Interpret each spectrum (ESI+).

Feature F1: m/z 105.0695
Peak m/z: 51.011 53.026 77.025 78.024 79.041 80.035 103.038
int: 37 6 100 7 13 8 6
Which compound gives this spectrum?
Ion formula C8H9+; adduct and structure open. A better scan would help confirm this. Some main peaks are unassigned, so the spectrum may be mixed. Retention 0.6 min.

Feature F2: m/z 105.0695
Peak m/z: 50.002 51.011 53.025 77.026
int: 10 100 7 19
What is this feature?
Ion formula probably C8H9+. Some main peaks are unassigned, so the spectrum may be mixed. Retention 0.6 min.

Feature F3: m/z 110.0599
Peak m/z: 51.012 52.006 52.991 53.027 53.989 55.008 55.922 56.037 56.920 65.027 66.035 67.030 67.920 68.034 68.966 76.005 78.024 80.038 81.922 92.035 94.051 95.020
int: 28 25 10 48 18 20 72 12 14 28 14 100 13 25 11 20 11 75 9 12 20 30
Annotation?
Ion formula C6H8NO+; adduct and structure open. A better scan would help confirm this. Some main peaks are unassigned, so the spectrum may be mixed. Retention 0.6 min.

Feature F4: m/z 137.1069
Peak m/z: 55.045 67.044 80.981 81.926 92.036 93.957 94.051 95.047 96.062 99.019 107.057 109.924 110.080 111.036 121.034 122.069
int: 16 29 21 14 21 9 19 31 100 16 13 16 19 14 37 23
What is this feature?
Ion formula probably C8H13N2+. A better scan would help confirm this. Retention 0.6 min.

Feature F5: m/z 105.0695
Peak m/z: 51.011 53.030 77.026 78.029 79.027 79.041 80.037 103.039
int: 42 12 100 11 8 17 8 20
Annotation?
Ion formula C8H9+; adduct and structure open. A better scan would help confirm this. Some main peaks are unassigned, so the spectrum may be mixed. Retention 0.6 min.

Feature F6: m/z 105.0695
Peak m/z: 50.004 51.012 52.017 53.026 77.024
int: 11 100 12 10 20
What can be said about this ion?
Ion formula probably C8H9+. Some main peaks are unassigned, so the spectrum may be mixed. Retention 0.6 min.

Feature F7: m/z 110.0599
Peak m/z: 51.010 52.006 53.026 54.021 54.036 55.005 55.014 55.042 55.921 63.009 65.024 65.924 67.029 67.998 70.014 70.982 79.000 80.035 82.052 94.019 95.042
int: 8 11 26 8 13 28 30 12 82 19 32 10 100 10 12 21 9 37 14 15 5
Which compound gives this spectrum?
Ion formula C6H8NO+; adduct and structure open. A better scan would help confirm this. Some main peaks are unassigned, so the spectrum may be mixed. Retention 0.6 min.

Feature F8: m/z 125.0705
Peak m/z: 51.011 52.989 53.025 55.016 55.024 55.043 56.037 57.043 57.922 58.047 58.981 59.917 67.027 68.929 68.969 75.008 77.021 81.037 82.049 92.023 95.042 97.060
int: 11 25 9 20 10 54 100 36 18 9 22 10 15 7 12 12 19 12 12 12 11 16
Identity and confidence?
Ion formula probably C6H9N2O+. Estimated probability 0.63. Retention 0.7 min.
Chance of each structure for C6H8N2O [M+H]+: 0.38 2-Methoxy-6-methylpyrazine, COc1cncc(C)n1; 0.62 other
Fragment ions: 55.016: C3H3O+; 57.043: C2H5N2+; 67.027: C3H3N2+

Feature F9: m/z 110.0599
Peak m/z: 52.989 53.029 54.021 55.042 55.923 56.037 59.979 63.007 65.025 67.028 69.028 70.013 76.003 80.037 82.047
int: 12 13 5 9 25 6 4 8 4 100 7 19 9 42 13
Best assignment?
Ion formula probably C6H8NO+. Some main peaks are unassigned, so the spectrum may be mixed. Retention 0.7 min.

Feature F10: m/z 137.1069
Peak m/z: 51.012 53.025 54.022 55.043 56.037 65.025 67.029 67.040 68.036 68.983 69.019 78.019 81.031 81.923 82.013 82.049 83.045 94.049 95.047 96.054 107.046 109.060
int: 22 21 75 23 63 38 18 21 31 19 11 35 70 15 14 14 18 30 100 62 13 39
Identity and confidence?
Ion formula probably C8H13N2+. Some main peaks are unassigned, so the spectrum may be mixed. Retention 0.7 min.

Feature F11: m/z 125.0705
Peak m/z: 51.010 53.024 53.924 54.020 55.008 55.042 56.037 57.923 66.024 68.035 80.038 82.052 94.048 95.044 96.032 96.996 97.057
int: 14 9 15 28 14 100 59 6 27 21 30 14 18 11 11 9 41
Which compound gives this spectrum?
C6H9N2O+; most likely C6H8N2O as [M+H]+. No structure assigned. Estimated probability 0.79. Retention 0.7 min.
Chance of each structure for C6H8N2O [M+H]+: 0.32 2-Methoxy-6-methylpyrazine, COc1cncc(C)n1; 0.03 CC1c2nnoc2C1C; 0.65 other

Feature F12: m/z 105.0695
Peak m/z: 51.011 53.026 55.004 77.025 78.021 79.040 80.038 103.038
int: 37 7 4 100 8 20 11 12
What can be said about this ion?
Ion formula probably C8H9+. A better scan would help confirm this. Some main peaks are unassigned, so the spectrum may be mixed. Retention 0.7 min.

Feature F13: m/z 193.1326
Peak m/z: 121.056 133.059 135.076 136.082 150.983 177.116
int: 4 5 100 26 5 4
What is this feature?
Ion formula probably C11H17N2O+. Some main peaks are unassigned, so the spectrum may be mixed. Retention 0.7 min.

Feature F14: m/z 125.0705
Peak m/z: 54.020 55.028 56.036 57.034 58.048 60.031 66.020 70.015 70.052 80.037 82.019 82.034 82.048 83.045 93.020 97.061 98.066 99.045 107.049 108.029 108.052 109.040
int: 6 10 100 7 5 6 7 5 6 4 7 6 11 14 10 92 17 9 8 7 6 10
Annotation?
C6H9N2O+; most likely C6H8N2O as [M+H]+. No structure assigned. Retention 0.7 min.

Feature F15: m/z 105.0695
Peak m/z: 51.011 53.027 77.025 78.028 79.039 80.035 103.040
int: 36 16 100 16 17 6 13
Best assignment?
Ion formula probably C8H9+. A better scan would help confirm this. Some main peaks are unassigned, so the spectrum may be mixed. Retention 0.7 min.

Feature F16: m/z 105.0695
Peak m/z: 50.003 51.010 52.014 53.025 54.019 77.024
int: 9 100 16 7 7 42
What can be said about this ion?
Ion formula probably C8H9+. Some main peaks are unassigned, so the spectrum may be mixed. Retention 0.7 min.

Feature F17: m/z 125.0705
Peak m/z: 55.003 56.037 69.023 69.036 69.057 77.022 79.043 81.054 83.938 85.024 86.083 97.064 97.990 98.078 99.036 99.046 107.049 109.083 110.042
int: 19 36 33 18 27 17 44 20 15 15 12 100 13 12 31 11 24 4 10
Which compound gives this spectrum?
Ion formula probably C6H9N2O+. Retention 0.7 min.

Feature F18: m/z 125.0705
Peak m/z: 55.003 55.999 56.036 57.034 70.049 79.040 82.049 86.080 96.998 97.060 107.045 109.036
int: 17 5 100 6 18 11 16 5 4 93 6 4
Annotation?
C6H9N2O+; most likely C6H8N2O as [M+H]+. No structure assigned. Retention 0.7 min.

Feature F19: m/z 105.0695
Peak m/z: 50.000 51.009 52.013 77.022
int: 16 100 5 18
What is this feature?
Ion formula probably C8H9+. Some main peaks are unassigned, so the spectrum may be mixed. Retention 0.8 min.

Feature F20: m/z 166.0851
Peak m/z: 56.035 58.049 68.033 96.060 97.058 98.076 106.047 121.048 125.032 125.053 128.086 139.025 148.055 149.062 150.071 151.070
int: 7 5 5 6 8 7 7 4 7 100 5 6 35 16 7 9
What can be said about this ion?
Ion formula probably C9H12NO2+. Retention 0.8 min.

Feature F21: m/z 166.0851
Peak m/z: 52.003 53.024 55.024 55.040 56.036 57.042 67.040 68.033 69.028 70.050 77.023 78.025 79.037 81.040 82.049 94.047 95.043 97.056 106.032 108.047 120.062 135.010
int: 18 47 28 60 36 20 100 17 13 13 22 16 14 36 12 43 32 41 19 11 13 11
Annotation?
Ion formula probably C9H12NO2+. Some main peaks are unassigned, so the spectrum may be mixed. Retention 0.8 min.

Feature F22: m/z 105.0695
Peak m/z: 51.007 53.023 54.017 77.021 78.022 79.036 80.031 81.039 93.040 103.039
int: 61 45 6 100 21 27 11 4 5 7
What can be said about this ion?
Ion formula probably C8H9+. A better scan would help confirm this. Some main peaks are unassigned, so the spectrum may be mixed. Retention 0.8 min.

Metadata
Source: Antarctic bacteria
Acquired on: Agilent QTOF
Preparation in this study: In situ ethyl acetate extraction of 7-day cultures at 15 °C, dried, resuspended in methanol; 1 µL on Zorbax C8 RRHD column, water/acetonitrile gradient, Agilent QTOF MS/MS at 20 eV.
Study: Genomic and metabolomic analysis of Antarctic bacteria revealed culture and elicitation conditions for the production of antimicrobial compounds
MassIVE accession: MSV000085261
